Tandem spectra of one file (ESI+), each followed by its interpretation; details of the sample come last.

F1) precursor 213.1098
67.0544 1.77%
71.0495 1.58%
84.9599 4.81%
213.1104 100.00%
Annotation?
The ion is C9H18NaO4+. Another ion of the same compound would help confirm this. Elutes at 8.8 min. Collision energy 35.

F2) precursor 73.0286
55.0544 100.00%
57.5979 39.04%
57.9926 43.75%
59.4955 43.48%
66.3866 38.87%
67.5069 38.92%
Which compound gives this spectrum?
The ion is C3H5O2+. May be an in-source fragment. Much of the strong signal is not assigned to this ion. Elutes at 8.8 min. Collision energy 35.

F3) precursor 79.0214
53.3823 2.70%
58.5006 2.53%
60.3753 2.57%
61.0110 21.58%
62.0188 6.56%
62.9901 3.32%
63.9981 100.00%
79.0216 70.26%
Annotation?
Losses from the precursor: H2O to 61.0110. Dimethyl sulfoxide, C[S+](C)[O-]; C2H6OS, [M+H]+. No standard was run. Estimated probability 0.90. Elutes at 8.8 min. Collision energy 35.
Candidates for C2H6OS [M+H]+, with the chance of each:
Dimethyl sulfoxide, C[S+](C)[O-]: 90%
not listed: 10%

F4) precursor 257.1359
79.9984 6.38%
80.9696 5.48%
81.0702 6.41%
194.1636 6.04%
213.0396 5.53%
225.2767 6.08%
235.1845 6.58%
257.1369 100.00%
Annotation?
The ion is C11H22NaO5+. Another ion of the same compound would help confirm this. Elutes at 8.8 min. Collision energy 35.

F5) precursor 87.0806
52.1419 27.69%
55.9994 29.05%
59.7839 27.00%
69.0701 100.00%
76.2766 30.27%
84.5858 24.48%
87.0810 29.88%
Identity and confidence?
Losses from the precursor: H2O to 69.0701. The ion is C5H11O+. A better scan would help confirm this. Much of the strong signal is not assigned to this ion. Elutes at 8.8 min. Collision energy 35.

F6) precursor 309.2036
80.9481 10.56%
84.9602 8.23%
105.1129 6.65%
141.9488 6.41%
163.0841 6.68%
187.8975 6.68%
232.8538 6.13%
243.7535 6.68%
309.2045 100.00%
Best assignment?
Best ion formula, uncertain: C16H30NaO4+. Another ion of the same compound would help confirm this. Elutes at 8.9 min. Collision energy 35.

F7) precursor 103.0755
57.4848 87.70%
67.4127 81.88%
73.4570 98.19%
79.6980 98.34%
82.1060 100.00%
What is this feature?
The ion is C5H11O2+. A better scan would help confirm this. Much of the strong signal is not assigned to this ion. Elutes at 8.9 min. Collision energy 35.

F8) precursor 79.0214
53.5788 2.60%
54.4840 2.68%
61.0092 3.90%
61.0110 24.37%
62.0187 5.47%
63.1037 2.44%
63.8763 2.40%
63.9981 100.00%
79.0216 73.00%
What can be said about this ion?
Losses from the precursor: H2O to 61.0110. [M+H]+ of C2H6OS, probably Dimethyl sulfoxide, C[S+](C)[O-]. Estimated probability 0.88. Elutes at 8.9 min. Collision energy 35.
Candidates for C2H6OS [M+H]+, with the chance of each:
Dimethyl sulfoxide, C[S+](C)[O-]: 88%
not listed: 12%

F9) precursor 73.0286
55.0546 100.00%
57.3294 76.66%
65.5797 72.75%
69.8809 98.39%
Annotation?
The ion is C3H5O2+. May be an in-source fragment. Much of the strong signal is not assigned to this ion. Elutes at 8.9 min. Collision energy 35.

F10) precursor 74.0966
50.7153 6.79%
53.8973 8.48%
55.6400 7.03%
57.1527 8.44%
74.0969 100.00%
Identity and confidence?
Best ion formula, uncertain: C4H12N+. A better scan would help confirm this. Elutes at 8.9 min. Collision energy 35.

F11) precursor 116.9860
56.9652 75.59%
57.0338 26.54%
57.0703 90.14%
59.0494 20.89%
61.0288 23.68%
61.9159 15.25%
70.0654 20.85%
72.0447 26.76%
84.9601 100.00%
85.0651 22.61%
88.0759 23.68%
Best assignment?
Likely inorganic or metal-containing ion. A better scan would help confirm this. Estimated probability 0.78. Elutes at 8.9 min. Collision energy 35.

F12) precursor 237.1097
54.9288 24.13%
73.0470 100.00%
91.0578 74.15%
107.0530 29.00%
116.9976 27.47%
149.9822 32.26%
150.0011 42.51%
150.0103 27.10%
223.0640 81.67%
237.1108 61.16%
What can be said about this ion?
Likely siloxane background ion. Estimated probability 0.95. Elutes at 8.9 min. Collision energy 35.

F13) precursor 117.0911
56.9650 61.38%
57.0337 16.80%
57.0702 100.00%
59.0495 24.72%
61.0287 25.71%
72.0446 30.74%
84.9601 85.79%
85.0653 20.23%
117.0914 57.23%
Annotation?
Losses from the precursor: C2H4O2 to 57.0702. C6H13O2+; most likely C6H12O2 as [M+H]+. No structure assigned. Estimated probability 0.89. The spectrum may be mixed. Elutes at 8.9 min. Collision energy 35.
Candidates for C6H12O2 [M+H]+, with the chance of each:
Methyl (R)-2-methylbutanoate, CCC(C)C(=O)OC: 47%
Methyl isovalerate, COC(=O)CC(C)C: 6%
Methyl pentanoate, CCCCC(=O)OC: 4%
not listed: 43%

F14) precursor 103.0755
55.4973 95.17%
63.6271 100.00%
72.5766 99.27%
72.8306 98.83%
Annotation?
The ion is C5H11O2+. A better scan would help confirm this. Much of the strong signal is not assigned to this ion. Elutes at 9.0 min. Collision energy 35.

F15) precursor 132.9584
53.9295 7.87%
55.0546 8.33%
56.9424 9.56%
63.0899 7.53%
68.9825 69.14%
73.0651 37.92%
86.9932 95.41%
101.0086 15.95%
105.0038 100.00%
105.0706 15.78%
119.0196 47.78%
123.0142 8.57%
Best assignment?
No confident formula. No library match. Elutes at 9.0 min. Collision energy 35.

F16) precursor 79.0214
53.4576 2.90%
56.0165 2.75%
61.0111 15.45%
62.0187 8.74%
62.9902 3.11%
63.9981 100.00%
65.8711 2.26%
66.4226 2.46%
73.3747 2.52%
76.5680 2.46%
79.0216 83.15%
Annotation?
Losses from the precursor: H2O to 61.0111. Dimethyl sulfoxide, C[S+](C)[O-]; C2H6OS, [M+H]+. No standard was run. Estimated probability 0.90. Elutes at 9.0 min. Collision energy 35.
Candidates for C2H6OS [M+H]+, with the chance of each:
Dimethyl sulfoxide, C[S+](C)[O-]: 90%
not listed: 10%

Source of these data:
Organism or sample type: Vibrio cholerae
Instrument: Thermo Fusion Orbitrap
Study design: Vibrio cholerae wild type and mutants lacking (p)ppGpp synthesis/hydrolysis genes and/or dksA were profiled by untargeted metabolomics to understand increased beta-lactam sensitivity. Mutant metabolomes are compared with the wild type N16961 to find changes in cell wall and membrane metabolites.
Method: rp pos
Strain: N16961 background
Material: bacterial cells
Sample: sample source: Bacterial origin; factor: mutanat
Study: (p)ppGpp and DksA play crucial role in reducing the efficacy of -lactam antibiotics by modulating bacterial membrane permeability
